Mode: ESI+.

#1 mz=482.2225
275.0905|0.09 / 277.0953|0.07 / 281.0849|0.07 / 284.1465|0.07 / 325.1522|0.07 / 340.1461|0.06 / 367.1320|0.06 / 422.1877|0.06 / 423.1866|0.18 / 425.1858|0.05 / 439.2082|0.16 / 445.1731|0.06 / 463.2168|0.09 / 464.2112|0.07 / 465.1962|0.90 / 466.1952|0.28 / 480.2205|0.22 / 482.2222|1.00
Losses from the precursor: NH3 to 465.1962. Tentative formulas, best first: C24H32F3N3O2P+ (89% of fragment height). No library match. Retention time: 9.6 min.

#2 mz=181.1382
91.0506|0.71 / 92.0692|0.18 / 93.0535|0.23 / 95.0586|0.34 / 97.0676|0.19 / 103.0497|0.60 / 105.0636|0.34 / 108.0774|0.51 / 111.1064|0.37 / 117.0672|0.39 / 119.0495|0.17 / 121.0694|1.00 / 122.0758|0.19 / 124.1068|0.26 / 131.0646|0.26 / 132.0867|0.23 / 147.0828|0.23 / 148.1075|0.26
Formula: undetermined. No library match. Retention time: 9.6 min.

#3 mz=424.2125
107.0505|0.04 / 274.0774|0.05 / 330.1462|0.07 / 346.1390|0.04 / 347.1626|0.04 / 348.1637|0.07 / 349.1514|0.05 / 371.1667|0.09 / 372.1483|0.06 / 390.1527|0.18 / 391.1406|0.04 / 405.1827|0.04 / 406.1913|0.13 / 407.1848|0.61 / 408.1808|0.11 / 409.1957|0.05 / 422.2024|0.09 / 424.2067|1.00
Losses from the precursor: NH3 to 407.1848. Tentative formulas, best first: C20H30N3O7+ (63% of fragment height). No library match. Retention time: 9.7 min.

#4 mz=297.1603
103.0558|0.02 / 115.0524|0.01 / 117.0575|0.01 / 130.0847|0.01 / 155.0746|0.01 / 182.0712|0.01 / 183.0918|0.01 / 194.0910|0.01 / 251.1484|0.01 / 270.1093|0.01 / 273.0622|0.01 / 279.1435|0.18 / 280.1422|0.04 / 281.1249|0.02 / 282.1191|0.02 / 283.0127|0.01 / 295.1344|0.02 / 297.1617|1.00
Tentative composition C18H21N2O2+. Retention time: 9.7 min.

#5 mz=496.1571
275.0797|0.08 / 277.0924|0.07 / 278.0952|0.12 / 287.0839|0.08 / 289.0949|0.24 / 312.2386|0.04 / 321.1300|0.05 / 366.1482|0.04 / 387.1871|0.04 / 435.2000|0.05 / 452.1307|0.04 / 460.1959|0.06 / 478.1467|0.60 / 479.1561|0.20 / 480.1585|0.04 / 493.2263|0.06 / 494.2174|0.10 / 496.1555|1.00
Losses from the precursor: H2O to 478.1467. Tentative formulas, best first: C21H26N3O11+ (75% of fragment height); C26H26NO9+ (75% of fragment height). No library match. Retention time: 9.7 min.

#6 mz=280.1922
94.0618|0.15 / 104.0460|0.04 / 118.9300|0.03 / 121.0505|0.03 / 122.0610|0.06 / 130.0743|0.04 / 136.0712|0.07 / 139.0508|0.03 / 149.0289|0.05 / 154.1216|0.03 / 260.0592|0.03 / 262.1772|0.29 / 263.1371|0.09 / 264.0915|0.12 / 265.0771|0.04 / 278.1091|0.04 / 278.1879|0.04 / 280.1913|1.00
Ion formula C16H26NO3+; adduct and structure open. This scan alone may not settle the call. Retention time: 9.7 min.

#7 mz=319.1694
115.0533|0.28 "C9H7+" / 117.0650|0.19 "C4H9N2O2+" / 118.0651|0.44 "C8H8N+" / 130.0659|0.47 "C9H8N+ loss of C8H15NO4" / 131.0696|0.10 / 132.0694|0.38 / 143.0747|0.17 / 144.0846|0.54 / 146.0652|0.16 / 154.0703|0.14 / 160.0812|0.21 / 231.1152|0.13 "C13H15N2O2+ loss of C4H8O2" / 259.1437|0.26 "C15H19N2O2+ loss of C2H4O2" / 260.1302|0.15 "C15H18NO3+ loss of C2H5NO" / 277.1540|0.10 "C15H21N2O3+ loss of C2H2O" / 283.1534|0.12 / 301.1555|1.00 "C17H21N2O3+ loss of H2O" / 302.1517|0.14
Tentative composition C17H23N2O4+. Retention time: 9.7 min.

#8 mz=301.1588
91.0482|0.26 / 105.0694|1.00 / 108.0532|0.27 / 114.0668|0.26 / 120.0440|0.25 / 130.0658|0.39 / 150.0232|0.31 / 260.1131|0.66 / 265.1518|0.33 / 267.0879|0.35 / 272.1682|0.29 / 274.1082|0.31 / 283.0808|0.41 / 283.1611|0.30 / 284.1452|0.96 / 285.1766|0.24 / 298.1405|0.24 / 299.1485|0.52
Formula: undetermined. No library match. Retention time: 9.7 min.

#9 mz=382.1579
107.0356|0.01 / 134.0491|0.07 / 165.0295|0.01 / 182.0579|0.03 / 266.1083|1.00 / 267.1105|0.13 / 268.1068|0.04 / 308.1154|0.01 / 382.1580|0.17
Tentative formulas, best first: C21H21FN3O3+ (100% of fragment height). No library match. Retention time: 9.8 min.

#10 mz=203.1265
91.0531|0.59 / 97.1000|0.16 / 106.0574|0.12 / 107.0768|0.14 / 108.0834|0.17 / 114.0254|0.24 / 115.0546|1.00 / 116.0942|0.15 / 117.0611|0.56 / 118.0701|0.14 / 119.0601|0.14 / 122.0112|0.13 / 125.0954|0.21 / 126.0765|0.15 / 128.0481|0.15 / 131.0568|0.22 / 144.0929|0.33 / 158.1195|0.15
Fragments with one fitting formula: 158.1195 C8H16NO2+, 97.1000 C7H13+. Formula: undetermined. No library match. Retention time: 9.9 min.

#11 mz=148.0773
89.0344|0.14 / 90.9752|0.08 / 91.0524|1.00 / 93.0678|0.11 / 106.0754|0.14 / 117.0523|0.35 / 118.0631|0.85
Tentative composition C9H10NO+. Retention time: 9.9 min.

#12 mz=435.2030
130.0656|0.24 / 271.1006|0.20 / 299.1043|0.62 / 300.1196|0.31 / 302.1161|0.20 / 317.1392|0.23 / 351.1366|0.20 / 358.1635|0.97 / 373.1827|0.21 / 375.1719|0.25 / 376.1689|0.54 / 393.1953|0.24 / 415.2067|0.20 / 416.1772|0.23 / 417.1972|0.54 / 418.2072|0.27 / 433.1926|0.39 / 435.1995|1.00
Formula: undetermined. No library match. Retention time: 10.0 min.

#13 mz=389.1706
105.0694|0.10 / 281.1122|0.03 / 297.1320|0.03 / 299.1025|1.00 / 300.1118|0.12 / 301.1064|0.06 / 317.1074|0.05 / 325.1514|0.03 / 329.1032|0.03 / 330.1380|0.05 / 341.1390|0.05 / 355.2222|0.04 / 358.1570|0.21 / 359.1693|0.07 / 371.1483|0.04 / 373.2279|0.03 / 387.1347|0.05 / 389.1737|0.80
Tentative formulas, best first: C20H25N2O6+ (84% of fragment height). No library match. Retention time: 10.1 min.

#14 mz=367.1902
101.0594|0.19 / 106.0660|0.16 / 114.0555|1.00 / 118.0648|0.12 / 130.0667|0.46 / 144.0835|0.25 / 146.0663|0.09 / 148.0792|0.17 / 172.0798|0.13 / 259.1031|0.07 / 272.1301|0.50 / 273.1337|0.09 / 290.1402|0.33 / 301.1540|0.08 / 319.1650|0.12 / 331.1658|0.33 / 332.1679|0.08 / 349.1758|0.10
Losses from the precursor: 2 H2O to 331.1658. Tentative formulas, best first: C15H31N2O6S+ (86% of fragment height). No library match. Retention time: 10.2 min.

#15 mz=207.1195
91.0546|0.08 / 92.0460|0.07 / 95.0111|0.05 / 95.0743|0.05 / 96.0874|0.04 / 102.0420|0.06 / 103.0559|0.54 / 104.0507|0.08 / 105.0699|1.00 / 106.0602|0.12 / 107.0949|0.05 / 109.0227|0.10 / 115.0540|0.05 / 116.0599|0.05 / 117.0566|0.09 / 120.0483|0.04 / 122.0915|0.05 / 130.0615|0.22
Tentative formulas, best first: C16H15+ (38% of fragment height). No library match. Retention time: 10.2 min.

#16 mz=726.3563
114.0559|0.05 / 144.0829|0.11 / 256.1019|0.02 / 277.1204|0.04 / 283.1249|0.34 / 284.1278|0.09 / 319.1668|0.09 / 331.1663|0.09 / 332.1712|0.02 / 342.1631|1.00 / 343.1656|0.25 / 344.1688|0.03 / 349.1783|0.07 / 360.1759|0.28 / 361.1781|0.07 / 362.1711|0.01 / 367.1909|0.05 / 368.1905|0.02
Fragments with one fitting formula: 114.0559 C5H8NO2+. Tentative formulas, best first: C36H56NO12S+ (100% of fragment height). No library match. Retention time: 10.2 min.

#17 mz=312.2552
91.0520|0.02 / 94.0567|0.01 / 95.0873|0.02 "C7H11+" / 106.0632|0.02 / 107.0765|0.02 / 115.0536|0.02 "C9H7+ loss of C9H27NO3" / 258.2300|0.02 / 268.1293|0.01 / 276.2315|0.05 "C18H30NO+ loss of 2 H2O" / 277.2501|0.02 / 293.1431|0.02 / 294.2441|0.45 "C18H32NO2+ loss of H2O" / 295.1524|0.03 / 295.2492|0.09 / 296.1234|0.04 / 296.2401|0.03 / 310.1624|0.02 / 312.2557|1.00 "C18H34NO3+ (precursor)"
Tentative composition C18H34NO3+. Retention time: 10.3 min.

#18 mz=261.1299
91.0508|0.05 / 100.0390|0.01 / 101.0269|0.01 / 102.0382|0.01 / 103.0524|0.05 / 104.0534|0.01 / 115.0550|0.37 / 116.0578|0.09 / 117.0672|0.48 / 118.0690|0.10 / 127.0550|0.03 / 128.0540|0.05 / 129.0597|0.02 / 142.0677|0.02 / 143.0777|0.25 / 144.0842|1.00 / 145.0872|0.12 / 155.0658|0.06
Tentative formulas, best first: C11H21N2O3S+ (96% of fragment height). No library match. Retention time: 10.3 min.

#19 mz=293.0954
102.0462|0.05 / 103.0522|0.01 / 104.0508|0.01 / 105.0589|0.02 / 128.0521|0.03 / 129.0592|0.23 / 130.0630|0.05 / 133.0536|0.06 / 146.0621|0.01 "C9H8NO+ loss of C8H5NO2" / 161.0527|0.01 / 265.0973|0.02 "C16H13N2O2+ loss of CO" / 275.0774|0.02 / 276.0883|0.01 / 293.0946|1.00 "C17H13N2O3+ (precursor)"
Tentatively N-(1,3-benzodioxol-5-yl)quinoline-4-carboxamide, O=C(Nc1ccc2c(c1)OCO2)c1ccnc2ccccc12 or a related isomer (C17H12N2O3, [M+H]+). Retention time: 10.4 min.
Possible structures for C17H12N2O3 [M+H]+ (probability): N-(1,3-benzodioxol-5-yl)quinoline-4-carboxamide, O=C(Nc1ccc2c(c1)OCO2)c1ccnc2ccccc12: 38%; none of these: 62%

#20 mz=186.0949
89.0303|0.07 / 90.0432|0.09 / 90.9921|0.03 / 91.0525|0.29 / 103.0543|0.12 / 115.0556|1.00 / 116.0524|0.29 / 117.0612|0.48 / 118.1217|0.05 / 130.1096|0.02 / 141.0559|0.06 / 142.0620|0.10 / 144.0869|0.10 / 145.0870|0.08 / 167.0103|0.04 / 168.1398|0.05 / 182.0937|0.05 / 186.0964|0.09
Tentative formulas, best first: C9H16NOS+ (40% of fragment height). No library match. Retention time: 10.5 min.

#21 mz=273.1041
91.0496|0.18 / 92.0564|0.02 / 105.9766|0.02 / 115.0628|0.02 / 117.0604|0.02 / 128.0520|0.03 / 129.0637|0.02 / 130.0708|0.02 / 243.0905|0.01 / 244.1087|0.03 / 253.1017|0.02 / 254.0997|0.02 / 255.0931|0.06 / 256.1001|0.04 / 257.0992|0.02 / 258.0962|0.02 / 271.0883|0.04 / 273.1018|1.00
Tentative composition C18H13N2O+. Retention time: 10.5 min.

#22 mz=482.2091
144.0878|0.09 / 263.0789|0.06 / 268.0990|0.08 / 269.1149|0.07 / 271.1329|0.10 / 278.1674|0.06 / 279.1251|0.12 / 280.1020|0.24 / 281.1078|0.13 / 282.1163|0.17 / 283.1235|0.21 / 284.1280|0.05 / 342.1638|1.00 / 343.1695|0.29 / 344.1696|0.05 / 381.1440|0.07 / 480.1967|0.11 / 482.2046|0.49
Losses from the precursor: C8H13NO5 to 279.1251. Tentative formulas, best first: C29H28N3O4+ (100% of fragment height). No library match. Retention time: 10.6 min.

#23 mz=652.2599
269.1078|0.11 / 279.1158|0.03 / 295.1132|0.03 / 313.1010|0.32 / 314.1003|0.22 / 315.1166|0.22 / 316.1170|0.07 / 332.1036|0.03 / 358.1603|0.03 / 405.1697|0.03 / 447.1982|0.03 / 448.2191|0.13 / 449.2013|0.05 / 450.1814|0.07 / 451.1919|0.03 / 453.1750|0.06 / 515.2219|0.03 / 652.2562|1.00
Tentative formulas, best first: C31H42NO14+ (97% of fragment height). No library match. Retention time: 10.7 min.

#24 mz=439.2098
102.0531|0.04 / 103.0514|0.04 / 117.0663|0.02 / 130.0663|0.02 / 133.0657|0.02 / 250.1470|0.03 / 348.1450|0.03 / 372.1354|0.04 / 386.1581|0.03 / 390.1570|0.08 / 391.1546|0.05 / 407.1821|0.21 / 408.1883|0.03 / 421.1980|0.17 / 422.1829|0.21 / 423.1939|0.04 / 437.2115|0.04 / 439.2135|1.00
Losses from the precursor: NH3 to 422.1829, H2O to 421.1980, CH4O to 407.1821, C3H9NO2 to 348.1450. Formula: undetermined. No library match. Retention time: 10.7 min.

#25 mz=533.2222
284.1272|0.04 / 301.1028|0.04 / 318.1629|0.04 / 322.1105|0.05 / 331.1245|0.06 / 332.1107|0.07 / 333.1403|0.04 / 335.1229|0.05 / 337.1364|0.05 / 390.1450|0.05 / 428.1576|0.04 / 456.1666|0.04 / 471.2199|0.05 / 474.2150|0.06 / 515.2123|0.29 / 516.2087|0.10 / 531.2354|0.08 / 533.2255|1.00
Losses from the precursor: H2O to 515.2123. Formula: undetermined. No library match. Retention time: 10.8 min.

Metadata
Source: Micromonospora craterilacus
Mass spectrometer: micrOTOF-Q II
Preparation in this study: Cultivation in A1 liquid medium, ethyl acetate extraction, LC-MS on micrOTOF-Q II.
Material: culture extract
Extract: ethyl acetate
Medium: A1 liquid medium
Dataset: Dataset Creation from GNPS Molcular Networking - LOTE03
